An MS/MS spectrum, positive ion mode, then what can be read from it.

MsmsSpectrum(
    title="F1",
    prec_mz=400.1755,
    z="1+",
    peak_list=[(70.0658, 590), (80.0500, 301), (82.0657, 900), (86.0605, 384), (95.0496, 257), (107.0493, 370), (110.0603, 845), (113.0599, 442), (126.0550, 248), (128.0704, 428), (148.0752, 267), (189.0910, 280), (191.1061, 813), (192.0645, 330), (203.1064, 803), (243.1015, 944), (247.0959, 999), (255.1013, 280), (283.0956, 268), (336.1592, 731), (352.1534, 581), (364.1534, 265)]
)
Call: Low-mass fragments fit 126.0550 C6H8NO2+, 113.0599 C6H9O2+, 110.0603 C6H8NO+, 107.0493 C7H7O+, 95.0496 C6H7O+, 86.0605 C4H8NO+, 82.0657 C5H8N+, 80.0500 C5H6N+, 70.0658 C4H8N+. Commonly read as 70.0658 (proline immonium), though other structures fit. Retention 130 s.

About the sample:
Sample origin: Penicillium sp.
MS platform: Q-Exactive Plus
Preparation in this study: Q-Exactive Plus, data-dependent MS2, positive mode.
Sample metadata: method: Q-Exactive Plus, ddMS2, positive mode; medium: potato dextrose broth, SPE-depleted
Dataset: Penicillium sp SPE DepletedMedia
MassIVE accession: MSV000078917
